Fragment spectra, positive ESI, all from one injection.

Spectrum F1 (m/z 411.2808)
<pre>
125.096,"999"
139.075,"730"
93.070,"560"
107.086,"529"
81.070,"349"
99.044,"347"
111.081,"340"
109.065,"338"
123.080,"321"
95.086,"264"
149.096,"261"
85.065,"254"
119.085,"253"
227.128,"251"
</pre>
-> Fragments with one fitting formula: 125.096 C8H13O+, 123.080 C8H11O+, 119.085 C9H11+, 111.081 C7H11O+, 109.065 C7H9O+, 107.086 C8H11+, 99.044 C5H7O2+, 95.086 C7H11+, 93.070 C7H9+, 85.065 C5H9O+, 81.070 C6H9+. No confident formula. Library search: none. Eluted at 3.8 min.

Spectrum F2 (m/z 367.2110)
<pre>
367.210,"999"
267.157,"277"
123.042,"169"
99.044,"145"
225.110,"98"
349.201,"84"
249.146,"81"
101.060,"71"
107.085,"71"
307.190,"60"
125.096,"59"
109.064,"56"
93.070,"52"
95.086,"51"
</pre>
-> The ion is C20H31O6+. A better scan would help confirm this. Estimated probability 0.91. Eluted at 3.7 min.
Assigned peaks: m/z 367.210 precursor; m/z 349.201 C20H29O5+; m/z 307.190 C18H27O4+; m/z 125.096 C8H13O+; m/z 109.064 C7H9O+; m/z 107.085 C8H11+; m/z 101.060 C5H9O2+; m/z 99.044 C5H7O2+; m/z 95.086 C7H11+; m/z 93.070 C7H9+

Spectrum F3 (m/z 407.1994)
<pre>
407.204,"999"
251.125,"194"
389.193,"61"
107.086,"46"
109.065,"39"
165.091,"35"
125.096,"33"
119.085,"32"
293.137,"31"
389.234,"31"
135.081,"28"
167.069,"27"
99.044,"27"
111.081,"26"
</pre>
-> Fragments with one fitting formula: 135.081 C9H11O+, 125.096 C8H13O+, 119.085 C9H11+, 111.081 C7H11O+, 109.065 C7H9O+, 107.086 C8H11+, 99.044 C5H7O2+. No confident formula. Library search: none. Eluted at 3.7 min.

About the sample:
Study organism: Homo sapiens
MS platform: Q Exactive
Sample: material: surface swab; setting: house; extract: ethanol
Data set: Homechem LCMS data
Accession: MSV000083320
